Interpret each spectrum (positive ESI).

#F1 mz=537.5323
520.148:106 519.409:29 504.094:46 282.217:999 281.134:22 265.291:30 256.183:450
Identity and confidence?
Tentative composition C34H69N2O2+. A better scan would help confirm this. Much of the strong signal is not assigned to this ion. Retention time: 23.6 min.

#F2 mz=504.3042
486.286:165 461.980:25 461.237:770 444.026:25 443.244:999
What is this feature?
The ion is C23H48NNaO7P+. A better scan would help confirm this. Retention time: 23.8 min.

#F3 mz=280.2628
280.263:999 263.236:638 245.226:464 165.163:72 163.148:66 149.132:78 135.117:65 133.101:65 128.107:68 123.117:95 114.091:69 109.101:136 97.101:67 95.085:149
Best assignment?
Likely the lipid FA 18:2 amide (C18H33NO, [M+H]+). Retention time: 23.9 min.
Fragment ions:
  95.085 C7H11+
  97.101 C7H13+
  109.101 C8H13+
  114.091 C6H12NO+
  123.117 C9H15+
  128.107 C7H14NO+
  133.101 C10H13+
  135.117 C10H15+
  149.132 C11H17+
  163.148 C12H19+
  165.163 C12H21+
  245.226 C18H29+
  263.236 C18H31O+
  280.263 C18H34NO+ precursor

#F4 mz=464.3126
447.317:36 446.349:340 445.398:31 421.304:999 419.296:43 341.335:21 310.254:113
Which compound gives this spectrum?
The ion is C23H47NO6P+. A better scan would help confirm this. Retention time: 23.9 min.

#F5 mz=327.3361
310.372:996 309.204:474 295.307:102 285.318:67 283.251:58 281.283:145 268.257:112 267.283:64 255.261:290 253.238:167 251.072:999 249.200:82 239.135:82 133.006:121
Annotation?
The ion is C20H43N2O+. A better scan would help confirm this. Much of the strong signal is not assigned to this ion. Retention time: 24.0 min.

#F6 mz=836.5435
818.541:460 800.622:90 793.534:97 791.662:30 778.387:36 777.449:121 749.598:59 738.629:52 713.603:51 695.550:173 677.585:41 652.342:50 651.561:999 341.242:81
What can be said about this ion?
The ion is C46H79NO10P+. Class: Glycerophospholipids. A better scan would help confirm this. Retention time: 24.1 min.
Fragment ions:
  695.550 C45H76O3P+
  793.534 C45H78O9P+

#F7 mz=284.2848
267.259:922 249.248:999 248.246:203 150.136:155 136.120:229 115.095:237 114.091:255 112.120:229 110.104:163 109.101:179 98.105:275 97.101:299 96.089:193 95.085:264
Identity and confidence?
Losses from the precursor: NH3 to 267.259, H2O + NH3 to 249.248. No confident formula. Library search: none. Retention time: 24.1 min.

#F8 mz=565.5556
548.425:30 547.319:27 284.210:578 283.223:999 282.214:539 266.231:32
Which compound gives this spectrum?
Tentative composition C36H71N2O2+. What was isolated is the M+2 isotope of that ion. Retention time: 24.2 min.

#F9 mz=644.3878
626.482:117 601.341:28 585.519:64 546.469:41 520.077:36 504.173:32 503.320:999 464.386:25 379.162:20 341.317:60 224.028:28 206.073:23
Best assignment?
Tentative composition C33H59NO9P+. A better scan would help confirm this. Retention time: 24.3 min.

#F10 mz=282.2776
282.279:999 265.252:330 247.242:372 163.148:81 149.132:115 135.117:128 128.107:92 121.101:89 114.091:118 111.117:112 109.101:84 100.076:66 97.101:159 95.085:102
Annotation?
A weak lead: FA 18:1 amide, C18H35NO, [M+H]+. Retention time: 24.4 min.
Fragment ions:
  95.085 C7H11+
  97.101 C7H13+
  100.076 C5H10NO+
  109.101 C8H13+
  111.117 C8H15+
  114.091 C6H12NO+
  121.101 C9H13+
  128.107 C7H14NO+
  135.117 C10H15+
  149.132 C11H17+
  247.242 C18H31+
  265.252 C18H33O+
  282.279 C18H36NO+ precursor

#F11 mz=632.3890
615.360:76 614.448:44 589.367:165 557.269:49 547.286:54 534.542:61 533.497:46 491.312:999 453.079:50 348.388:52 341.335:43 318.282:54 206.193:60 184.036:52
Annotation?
Tentative composition C32H59NO9P+. Class: Glycerophospholipids. A better scan would help confirm this. Retention time: 24.6 min.
Fragment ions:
  184.036 C4H11NO5P+
  491.312 C25H48O7P+

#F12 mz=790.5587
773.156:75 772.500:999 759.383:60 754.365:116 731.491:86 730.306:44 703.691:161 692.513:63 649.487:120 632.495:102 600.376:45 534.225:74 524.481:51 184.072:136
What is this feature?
Tentative composition C42H81NO10P+. A better scan would help confirm this. Retention time: 24.7 min.

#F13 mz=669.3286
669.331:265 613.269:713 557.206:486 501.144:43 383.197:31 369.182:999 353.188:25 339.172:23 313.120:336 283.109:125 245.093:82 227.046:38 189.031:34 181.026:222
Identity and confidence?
Losses from the precursor: C4H8 to 613.269. Ranked ion formulas (unconfirmed): C41H46N2NaO5+, score 0.17. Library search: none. Retention time: 24.9 min.

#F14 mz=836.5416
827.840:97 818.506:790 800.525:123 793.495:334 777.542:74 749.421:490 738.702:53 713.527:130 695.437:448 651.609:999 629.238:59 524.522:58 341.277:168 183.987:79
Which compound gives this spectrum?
The ion is C46H79NO10P+. Class: Glycerophospholipids. A better scan would help confirm this. Retention time: 25.1 min.
Fragment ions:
  651.609 C45H79O2+
  713.527 C44H74O5P+
  777.542 C45H78O8P+
  818.506 C46H75O10P+•

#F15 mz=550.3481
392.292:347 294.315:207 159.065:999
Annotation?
[M+H]+ of C27H52NO8P; a weak lead is CCCCCCCCCCCCC=COCC(COP(=O)(O)OCCNC(=O)CCCCC)OC(C)=O or something close to it. Class: Glycerophospholipids. Retention time: 25.2 min.
Fragment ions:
  159.065 C7H11O4+
  294.315 C20H40N+
  392.292 C20H43NO4P+

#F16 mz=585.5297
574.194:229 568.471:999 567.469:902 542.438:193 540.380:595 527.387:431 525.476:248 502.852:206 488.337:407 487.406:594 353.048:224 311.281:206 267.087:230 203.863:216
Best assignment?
The ion is C36H70N2NaO2+. Another ion of the same compound would help confirm this. Retention time: 25.2 min.

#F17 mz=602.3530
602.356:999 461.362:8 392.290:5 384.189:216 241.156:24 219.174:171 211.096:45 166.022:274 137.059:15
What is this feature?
Likely Cn1c(=O)n(Cc2cc(C(C)(C)C)c(O)c(C(C)(C)C)c2)c(=O)n(Cc2cc(C(C)(C)C)c(O)c(C(C)(C)C)c2)c1=O (C34H49N3O5, [M+Na]+). Class: Benzene and substituted derivatives. Retention time: 25.3 min.
Chance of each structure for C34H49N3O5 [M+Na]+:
  Cn1c(=O)n(Cc2cc(C(C)(C)C)c(O)c(C(C)(C)C)c2)c(=O)n(Cc2cc(C(C)(C)C)c(O)c(C(C)(C)C)c2)c1=O: 77%
  something else: 23%
Fragment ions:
  137.059 C8H9O2+
  166.022 C4H5N3NaO3+
  211.096 C11H15O4+
  219.174 C15H23O+
  241.156 C15H22NaO+
  384.189 C19H27N3NaO4+
  602.356 C34H49N3NaO5+ precursor

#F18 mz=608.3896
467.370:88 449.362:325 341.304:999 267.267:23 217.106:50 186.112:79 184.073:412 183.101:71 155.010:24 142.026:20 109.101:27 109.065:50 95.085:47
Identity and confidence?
Tentative composition C30H59NO9P+. Retention time: 25.4 min.
Fragment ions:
  95.085 C7H11+
  109.065 C7H9O+
  183.101 C10H15O3+
  184.073 C5H15NO4P+
  186.112 C9H16NO3+
  217.106 C10H17O5+
  341.304 C21H41O3+
  449.362 C28H49O4+

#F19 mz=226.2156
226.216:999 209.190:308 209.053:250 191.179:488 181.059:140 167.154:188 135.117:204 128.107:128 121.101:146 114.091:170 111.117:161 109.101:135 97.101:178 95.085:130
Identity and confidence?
A weak lead: FA 14:1 amide, C14H27NO, [M+H]+. Retention time: 25.5 min.
Fragment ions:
  95.085 C7H11+
  97.101 C7H13+
  109.101 C8H13+
  111.117 C8H15+
  114.091 C6H12NO+
  121.101 C9H13+
  128.107 C7H14NO+
  191.179 C14H23+
  209.190 C14H25O+
  226.216 C14H28NO+ precursor

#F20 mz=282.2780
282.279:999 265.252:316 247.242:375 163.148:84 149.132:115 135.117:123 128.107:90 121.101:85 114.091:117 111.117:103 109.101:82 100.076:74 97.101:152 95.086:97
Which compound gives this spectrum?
A weak lead: FA 18:1 amide, C18H35NO, [M+H]+. Retention time: 25.5 min.
Fragment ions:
  95.086 C7H11+
  97.101 C7H13+
  100.076 C5H10NO+
  109.101 C8H13+
  111.117 C8H15+
  114.091 C6H12NO+
  121.101 C9H13+
  128.107 C7H14NO+
  135.117 C10H15+
  149.132 C11H17+
  247.242 C18H31+
  265.252 C18H33O+
  282.279 C18H36NO+ precursor

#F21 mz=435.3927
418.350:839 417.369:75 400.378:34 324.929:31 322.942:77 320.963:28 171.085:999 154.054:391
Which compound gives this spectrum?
The ion is C27H51N2O2+. A better scan would help confirm this. Much of the strong signal is not assigned to this ion. Retention time: 25.6 min.

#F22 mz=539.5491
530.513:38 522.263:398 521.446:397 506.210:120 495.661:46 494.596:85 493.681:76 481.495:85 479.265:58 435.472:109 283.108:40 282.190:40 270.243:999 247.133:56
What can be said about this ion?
Tentative composition C34H71N2O2+. Retention time: 26.0 min.

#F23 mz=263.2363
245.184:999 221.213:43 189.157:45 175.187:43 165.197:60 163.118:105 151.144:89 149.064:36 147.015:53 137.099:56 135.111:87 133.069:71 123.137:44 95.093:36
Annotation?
The ion is C18H31O+. A better scan would help confirm this. Much of the strong signal is not assigned to this ion. Retention time: 26.0 min.

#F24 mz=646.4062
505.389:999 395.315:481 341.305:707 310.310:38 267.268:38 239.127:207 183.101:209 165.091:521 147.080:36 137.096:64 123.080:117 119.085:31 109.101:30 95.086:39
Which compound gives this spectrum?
Tentative composition C33H61NO9P+. Retention time: 26.1 min.
Fragment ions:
  123.080 C8H11O+
  137.096 C9H13O+
  165.091 C10H13O2+
  183.101 C10H15O3+
  239.127 C13H19O4+
  341.305 C21H41O3+
  395.315 C24H43O4+
  505.389 C31H53O5+

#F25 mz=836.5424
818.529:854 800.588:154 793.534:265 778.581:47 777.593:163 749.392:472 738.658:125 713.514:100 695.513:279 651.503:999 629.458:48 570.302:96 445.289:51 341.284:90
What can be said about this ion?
Tentative composition C46H79NO10P+. A better scan would help confirm this. Retention time: 26.3 min.

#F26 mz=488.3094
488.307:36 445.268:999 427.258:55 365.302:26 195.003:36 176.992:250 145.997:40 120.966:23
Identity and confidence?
Likely the lipid LPE O-18:1 (C23H48NO6P, [M+Na]+). Retention time: 26.3 min.
Fragment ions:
  145.997 C2H6NNaO3P+
  176.992 C3H7NaO5P+
  427.258 C21H41NaO5P+
  445.268 C21H43NaO6P+
  488.307 C23H48NNaO6P+ precursor

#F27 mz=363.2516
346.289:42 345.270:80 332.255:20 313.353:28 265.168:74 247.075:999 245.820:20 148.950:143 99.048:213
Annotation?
The ion is C22H35O4+. A better scan would help confirm this. Much of the strong signal is not assigned to this ion. Retention time: 26.4 min.

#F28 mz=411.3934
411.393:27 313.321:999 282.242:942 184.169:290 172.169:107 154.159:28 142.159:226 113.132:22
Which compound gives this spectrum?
Ion C25H51N2O2+, likely [M+H]+ of C25H50N2O2; structure open. Class: Fatty Acyls. Retention time: 26.4 min.
Fragment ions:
  142.159 C9H20N+
  172.169 C10H22NO+
  184.169 C11H22NO+
  282.242 C17H32NO2+
  313.321 C19H41N2O+
  411.393 C25H51N2O2+ precursor

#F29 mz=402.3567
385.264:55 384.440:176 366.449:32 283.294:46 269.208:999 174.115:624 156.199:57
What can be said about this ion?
The ion is C23H48NO4+. A better scan would help confirm this. Much of the strong signal is not assigned to this ion. Retention time: 26.5 min.

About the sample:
Sample origin: Mus musculus
MS platform: LTQ Orbitrap Velos
Run details: strain: C57BL/6J; time: 1 days; method: LC-MS/MS lipidomics, positive mode, C18 150 mm; extract: MPLEx chloroform/methanol, lipid phase; material: brain cortex; treatment: wild-type West Nile virus
Project: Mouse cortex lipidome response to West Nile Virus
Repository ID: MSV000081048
